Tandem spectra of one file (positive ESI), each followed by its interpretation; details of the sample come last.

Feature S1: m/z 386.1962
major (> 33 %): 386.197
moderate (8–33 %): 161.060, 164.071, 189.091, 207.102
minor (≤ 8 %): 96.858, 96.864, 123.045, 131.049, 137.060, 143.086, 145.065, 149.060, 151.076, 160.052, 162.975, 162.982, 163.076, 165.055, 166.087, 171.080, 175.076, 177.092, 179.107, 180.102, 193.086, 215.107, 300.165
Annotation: Best ion formula, uncertain: C22H28NO5+.
Assigned peaks: 386.197 precursor | 215.107 C14H15O2+ (loss of C8H13NO3) | 207.102 C12H15O3+ (loss of C10H13NO2) | 193.086 C11H13O3+ (loss of C11H15NO2) | 189.091 C12H13O2+ (loss of C10H15NO3) | 180.102 C10H14NO2+ | 175.076 C11H11O2+ | 171.080 C12H11O+ | 165.055 C9H9O3+ | 164.071 C9H10NO2+ | 163.076 C10H11O2+ | 161.060 C10H9O2+ | 151.076 C9H11O2+ | 149.060 C9H9O2+ | 145.065 C10H9O+ | 137.060 C8H9O2+

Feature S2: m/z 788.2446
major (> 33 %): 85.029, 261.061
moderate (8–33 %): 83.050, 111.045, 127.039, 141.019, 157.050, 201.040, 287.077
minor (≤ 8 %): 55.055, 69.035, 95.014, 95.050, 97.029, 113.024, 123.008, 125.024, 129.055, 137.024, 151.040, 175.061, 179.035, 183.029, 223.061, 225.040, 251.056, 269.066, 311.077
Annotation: Ion C30H46NO23+, likely [M+NH4]+ of C30H42O23; structure open.
Assigned peaks: 311.077 C14H15O8+ | 287.077 C12H15O8+ | 269.066 C12H13O7+ | 261.061 C10H13O8+ | 251.056 C12H11O6+ | 225.040 C10H9O6+ | 201.040 C8H9O6+ | 183.029 C8H7O5+ | 157.050 C7H9O4+ | 141.019 C6H5O4+ | 137.024 C7H5O3+ | 129.055 C6H9O3+ | 127.039 C6H7O3+ | 113.024 C5H5O3+ | 111.045 C6H7O2+ | 95.050 C6H7O+ | 85.029 C4H5O2+ | 83.050 C5H7O+ | 69.035 C4H5O+

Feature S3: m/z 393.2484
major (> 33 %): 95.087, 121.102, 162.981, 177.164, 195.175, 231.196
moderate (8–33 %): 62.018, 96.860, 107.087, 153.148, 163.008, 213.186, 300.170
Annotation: Ion C19H37O8+, likely [M+H]+ of C19H36O8; structure open.
Assigned peaks: 231.196 C13H27O3+ (loss of C6H10O5) | 213.186 C13H25O2+ (loss of C6H12O6) | 195.175 C13H23O+ (loss of C6H14O7) | 177.164 C13H21+ | 121.102 C9H13+ | 107.087 C8H11+ | 95.087 C7H11+
Structure candidates for C19H36O8 [M+H]+, most likely first: CC(O)CCC1C(COC2OC(CO)C(O)C(O)C2O)CC(O)CC1(C)C 0.13 | iso-dihydrodendranthemoside A, CC(O)CCC1(O)C(C)CC(OC2OC(CO)C(O)C(O)C2O)CC1(C)C 0.06 | CC(CCC1C(CO)CC(O)CC1(C)C)OC1OC(CO)C(O)C(O)C1O 0.06 | CC1CC(O)CC(C)(C)C1CCC(O)COC1OC(CO)C(O)C(O)C1O 0.05 | CC(CCC1(O)C(C)CC(O)CC1(C)C)OC1OC(CO)C(O)C(O)C1O 0.04 | other 0.66

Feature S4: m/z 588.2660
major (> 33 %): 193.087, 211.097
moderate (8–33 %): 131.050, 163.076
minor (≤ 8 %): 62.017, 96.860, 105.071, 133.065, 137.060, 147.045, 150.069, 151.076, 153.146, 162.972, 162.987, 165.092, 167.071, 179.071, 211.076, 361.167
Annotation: Tentatively COc1cc(C(O)C(CO)Oc2c(OC)cc(CCCO)cc2OC)ccc1OC1OC(CO)C(O)C(O)C1O or a related isomer (C27H38O13, [M+NH4]+).
Assigned peaks: 211.097 C11H15O4+ | 193.087 C11H13O3+ | 179.071 C10H11O3+ | 167.071 C9H11O3+ | 165.092 C10H13O2+ | 163.076 C10H11O2+ | 133.065 C9H9O+ | 131.050 C9H7O+ | 105.071 C8H9+

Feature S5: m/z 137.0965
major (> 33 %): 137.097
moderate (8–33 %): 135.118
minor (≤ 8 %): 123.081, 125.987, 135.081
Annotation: Ion C9H13O+, likely [M+H]+ of C9H12O; structure open.

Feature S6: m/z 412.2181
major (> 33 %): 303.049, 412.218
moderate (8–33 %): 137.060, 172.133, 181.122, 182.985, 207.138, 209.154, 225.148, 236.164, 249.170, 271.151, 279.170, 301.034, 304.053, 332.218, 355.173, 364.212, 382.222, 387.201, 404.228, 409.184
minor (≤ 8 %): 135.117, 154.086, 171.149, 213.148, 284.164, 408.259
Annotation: Composition C17H34NO10+; not identified further. A better scan would help confirm this.

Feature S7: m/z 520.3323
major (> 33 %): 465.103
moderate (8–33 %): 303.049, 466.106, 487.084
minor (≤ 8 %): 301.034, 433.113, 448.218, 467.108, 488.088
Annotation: Composition C22H50NO12+; not identified further. A better scan would help confirm this. Some main peaks are unassigned, so the spectrum may be mixed.

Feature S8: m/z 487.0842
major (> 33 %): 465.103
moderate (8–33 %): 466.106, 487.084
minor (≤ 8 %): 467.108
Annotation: Composition C21H20NaO12+; not identified further. A better scan would help confirm this. Some main peaks are unassigned, so the spectrum may be mixed.

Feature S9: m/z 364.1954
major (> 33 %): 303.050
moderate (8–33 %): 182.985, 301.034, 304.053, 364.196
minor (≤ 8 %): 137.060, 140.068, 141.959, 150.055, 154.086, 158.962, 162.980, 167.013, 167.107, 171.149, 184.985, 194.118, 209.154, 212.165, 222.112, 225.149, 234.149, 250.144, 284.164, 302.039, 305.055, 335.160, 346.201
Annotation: Composition C16H30NO8+; not identified further. A better scan would help confirm this. Some main peaks are unassigned, so the spectrum may be mixed.

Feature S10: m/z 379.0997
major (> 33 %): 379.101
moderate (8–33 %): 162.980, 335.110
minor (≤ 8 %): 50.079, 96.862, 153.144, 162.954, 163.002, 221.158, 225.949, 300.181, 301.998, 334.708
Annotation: Composition C16H20NaO9+; not identified further. This ion alone may not settle the call.

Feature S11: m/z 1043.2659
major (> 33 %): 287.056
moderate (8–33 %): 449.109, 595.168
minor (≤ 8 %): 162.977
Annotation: Best ion formula, uncertain: C46H52NaO26+. A better scan would help confirm this.
Assigned peaks: 287.056 C15H11O6+

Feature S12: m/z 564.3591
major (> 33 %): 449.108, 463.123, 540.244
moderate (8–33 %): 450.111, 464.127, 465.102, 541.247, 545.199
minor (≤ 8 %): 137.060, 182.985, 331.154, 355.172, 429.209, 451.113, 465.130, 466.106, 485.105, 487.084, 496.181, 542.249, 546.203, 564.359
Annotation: Best ion formula, uncertain: C24H54NO13+. A better scan would help confirm this. Some main peaks are unassigned, so the spectrum may be mixed.

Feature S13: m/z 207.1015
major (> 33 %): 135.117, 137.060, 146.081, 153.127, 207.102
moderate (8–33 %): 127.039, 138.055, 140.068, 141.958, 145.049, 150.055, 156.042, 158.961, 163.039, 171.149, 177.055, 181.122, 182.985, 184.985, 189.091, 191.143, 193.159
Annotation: Best ion formula, uncertain: C12H15O3+. Some main peaks are unassigned, so the spectrum may be mixed.

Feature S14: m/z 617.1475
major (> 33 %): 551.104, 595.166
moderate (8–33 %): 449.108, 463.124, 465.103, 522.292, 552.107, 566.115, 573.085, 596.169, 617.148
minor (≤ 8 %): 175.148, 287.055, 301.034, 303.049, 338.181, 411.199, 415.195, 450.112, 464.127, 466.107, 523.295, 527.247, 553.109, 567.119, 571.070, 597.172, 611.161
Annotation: Best ion formula, uncertain: C27H30NaO15+.

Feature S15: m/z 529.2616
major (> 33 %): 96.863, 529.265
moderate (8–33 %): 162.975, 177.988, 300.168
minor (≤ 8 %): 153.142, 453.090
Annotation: Composition C24H42NaO11+; not identified further. This ion alone may not settle the call.

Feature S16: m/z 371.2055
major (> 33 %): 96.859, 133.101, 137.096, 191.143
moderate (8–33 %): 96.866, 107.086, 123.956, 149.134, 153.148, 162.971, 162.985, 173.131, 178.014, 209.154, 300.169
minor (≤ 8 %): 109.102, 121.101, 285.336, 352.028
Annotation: Best ion formula, uncertain: C19H31O7+.
Assigned peaks: 209.154 C13H21O2+ (loss of C6H10O5) | 191.143 C13H19O+ (loss of C6H12O6) | 149.134 C11H17+ | 137.096 C9H13O+ | 133.101 C10H13+ | 121.101 C9H13+ | 109.102 C8H13+ | 107.086 C8H11+

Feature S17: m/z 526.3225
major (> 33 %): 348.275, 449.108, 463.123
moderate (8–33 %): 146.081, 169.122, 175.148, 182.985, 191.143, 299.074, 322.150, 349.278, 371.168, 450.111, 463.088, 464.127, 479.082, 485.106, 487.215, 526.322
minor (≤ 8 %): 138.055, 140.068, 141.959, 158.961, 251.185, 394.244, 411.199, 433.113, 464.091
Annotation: Composition C24H48NO11+; not identified further. A better scan would help confirm this. Some main peaks are unassigned, so the spectrum may be mixed.

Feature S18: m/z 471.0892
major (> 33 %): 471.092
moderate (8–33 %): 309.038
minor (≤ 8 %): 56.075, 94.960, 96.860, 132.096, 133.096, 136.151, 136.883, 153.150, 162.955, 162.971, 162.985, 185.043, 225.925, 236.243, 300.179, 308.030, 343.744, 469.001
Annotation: Tentatively Kaempferol-3-O-glucoside, O=c1c(OC2OC(CO)C(O)C(O)C2O)c(-c2ccc(O)cc2)oc2cc(O)cc(O)c12 or a related isomer (C21H20O11, [M+Na]+).

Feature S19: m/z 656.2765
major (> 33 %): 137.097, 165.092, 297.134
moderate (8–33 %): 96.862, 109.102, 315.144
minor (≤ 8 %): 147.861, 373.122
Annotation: Best ion formula, uncertain: C27H46NO17+.
Assigned peaks: 315.144 C15H23O7+ | 297.134 C15H21O6+ | 165.092 C10H13O2+ | 137.097 C9H13O+ | 109.102 C8H13+
